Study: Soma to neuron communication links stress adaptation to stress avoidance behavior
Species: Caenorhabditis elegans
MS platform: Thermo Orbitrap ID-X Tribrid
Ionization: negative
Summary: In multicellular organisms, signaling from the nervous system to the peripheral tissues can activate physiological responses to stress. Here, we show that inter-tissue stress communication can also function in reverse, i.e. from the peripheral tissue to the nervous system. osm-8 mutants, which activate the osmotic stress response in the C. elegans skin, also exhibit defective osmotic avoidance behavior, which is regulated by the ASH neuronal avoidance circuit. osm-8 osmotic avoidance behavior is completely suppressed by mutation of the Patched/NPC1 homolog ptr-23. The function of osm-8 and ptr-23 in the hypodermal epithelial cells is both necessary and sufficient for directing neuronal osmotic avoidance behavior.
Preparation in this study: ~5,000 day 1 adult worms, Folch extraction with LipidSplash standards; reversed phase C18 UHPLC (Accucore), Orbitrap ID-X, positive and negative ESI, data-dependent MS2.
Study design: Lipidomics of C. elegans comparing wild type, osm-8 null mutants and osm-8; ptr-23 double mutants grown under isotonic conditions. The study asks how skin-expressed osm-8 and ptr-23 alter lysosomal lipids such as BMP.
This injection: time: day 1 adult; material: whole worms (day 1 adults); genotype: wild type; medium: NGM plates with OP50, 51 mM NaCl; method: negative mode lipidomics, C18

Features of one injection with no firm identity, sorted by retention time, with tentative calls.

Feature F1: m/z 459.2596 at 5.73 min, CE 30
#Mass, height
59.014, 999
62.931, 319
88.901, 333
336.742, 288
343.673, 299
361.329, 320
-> Best ion formula, uncertain: C23H39O9-. This ion alone may not settle the call. The spectrum may be mixed.

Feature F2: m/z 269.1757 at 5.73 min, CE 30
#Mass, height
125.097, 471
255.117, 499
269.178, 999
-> Composition C15H25O4-; not identified further. A better scan would help confirm this. The spectrum may be mixed.

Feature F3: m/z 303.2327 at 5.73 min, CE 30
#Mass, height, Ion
57.035, 228, C3H5O-
59.014, 999, C2H3O2-
87.009, 446, 
120.894, 186, 
303.234, 650, C20H31O2- precursor
-> Best ion formula, uncertain: C20H31O2-. Possibly formed in the source. Estimated probability 0.89. The spectrum may be mixed.

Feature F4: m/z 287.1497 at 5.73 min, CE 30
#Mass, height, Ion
57.893, 52, 
59.014, 999, C2H3O2-
87.009, 107, C3H3O3-
122.053, 61, 
203.974, 93, 
227.974, 82, 
-> Best ion formula, uncertain: C14H23O6-. Estimated probability 0.57. The spectrum may be mixed.

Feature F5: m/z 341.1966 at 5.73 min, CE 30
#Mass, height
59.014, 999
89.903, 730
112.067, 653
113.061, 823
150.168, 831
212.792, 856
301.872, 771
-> Best ion formula, uncertain: C18H29O6-. The spectrum may be mixed.

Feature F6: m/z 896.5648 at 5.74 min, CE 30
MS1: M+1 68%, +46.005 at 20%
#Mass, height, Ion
168.044, 98, C4H11NO4P-
211.827, 107, 
224.069, 138, C7H15NO5P-
271.207, 99, C19H27O-
273.276, 105, 
281.249, 999, C18H33O2-
315.197, 235, C20H27O3-
329.214, 115, C24H27N-•
506.327, 162, 
810.471, 99, 
822.533, 112, 
-> Ion C48H83NO12P-, likely [M+CH3COO]- of C46H80NO10P; structure open. Estimated probability 0.74.
Ranked candidates for C46H80NO10P [M+CH3COO]-: CCCCCCCCC=CCCCCCCCC(=O)OCC(COP(=O)([O-])OCC[N+](C)(C)C)OC(=O)CCCC=CCC1C=CC(=O)C1C=CC(O)CCCCC (14%); CCCCCCC=CCCCCCCCCCC(=O)OC(COC(=O)CCCC=CCC1C=CC(=O)C1C=CC(O)CCCCC)COP(=O)([O-])OCC[N+](C)(C)C (7%); other (79%)

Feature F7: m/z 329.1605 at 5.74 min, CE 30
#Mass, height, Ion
51.952, 246, 
59.014, 962, C2H3O2-
87.009, 581, C3H3O3-
101.098, 245, C6H13O-
143.072, 482, C7H11O3-
147.128, 267, 
153.124, 274, 
164.888, 222, 
283.265, 367, 
329.162, 999, C16H25O7- precursor
-> Best ion formula, uncertain: C16H25O7-. A better scan would help confirm this. Estimated probability 0.81. The spectrum may be mixed.

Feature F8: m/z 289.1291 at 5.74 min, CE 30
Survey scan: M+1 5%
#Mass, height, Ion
57.034, 154, C3H5O-
59.014, 999, C2H3O2-
82.996, 130, 
87.009, 106, C3H3O3-
141.956, 114, 
170.844, 108, 
264.969, 108, 
289.130, 283, C13H21O7- precursor
-> Best ion formula, uncertain: C13H21O7-. Estimated probability 0.77.

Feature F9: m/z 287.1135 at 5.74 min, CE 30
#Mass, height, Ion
59.014, 999, C2H3O2-
59.074, 57, 
84.060, 63, 
133.822, 65, 
163.952, 61, 
227.974, 87, 
287.114, 130, C13H19O7- precursor
-> Composition C13H19O7-; not identified further. A better scan would help confirm this. Estimated probability 0.92. The spectrum may be mixed.

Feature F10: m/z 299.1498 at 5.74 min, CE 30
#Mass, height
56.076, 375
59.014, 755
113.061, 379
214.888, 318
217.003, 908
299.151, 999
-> Composition C15H23O6-; not identified further. This ion alone may not settle the call. The spectrum may be mixed.

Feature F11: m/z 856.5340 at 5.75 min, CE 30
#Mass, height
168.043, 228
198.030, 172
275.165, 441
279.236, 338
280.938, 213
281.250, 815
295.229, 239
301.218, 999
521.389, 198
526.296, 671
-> Best ion formula, uncertain: C45H79NO12P-. A better scan would help confirm this. The spectrum may be mixed.

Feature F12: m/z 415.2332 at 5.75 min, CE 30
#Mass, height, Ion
59.014, 999, C2H3O2-
87.009, 227, C3H3O3-
97.066, 167, C6H9O-
143.073, 158, 
169.122, 184, 
199.057, 140, 
226.946, 152, 
338.829, 140, 
-> Composition C21H35O8-; not identified further. A better scan would help confirm this. Estimated probability 0.97. The spectrum may be mixed.

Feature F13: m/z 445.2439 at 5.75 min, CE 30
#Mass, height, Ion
59.014, 999, C2H3O2-
86.946, 199, 
143.072, 258, C7H11O3-
445.249, 295, C22H37O9- precursor
-> Best ion formula, uncertain: C22H37O9-. A better scan would help confirm this. Estimated probability 0.82. The spectrum may be mixed.

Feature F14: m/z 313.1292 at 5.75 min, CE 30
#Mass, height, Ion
59.014, 999, C2H3O2-
66.040, 175, 
91.022, 355, 
136.826, 182, 
136.933, 164, 
-> Best ion formula, uncertain: C15H21O7-. A better scan would help confirm this. Estimated probability 0.83. The spectrum may be mixed.

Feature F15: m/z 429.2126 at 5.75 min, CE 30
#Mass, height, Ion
59.014, 999, C2H3O2-
185.888, 241, 
344.798, 240, 
411.360, 262, 
-> Best ion formula, uncertain: C21H33O9-. A better scan would help confirm this. Estimated probability 0.79. The spectrum may be mixed.
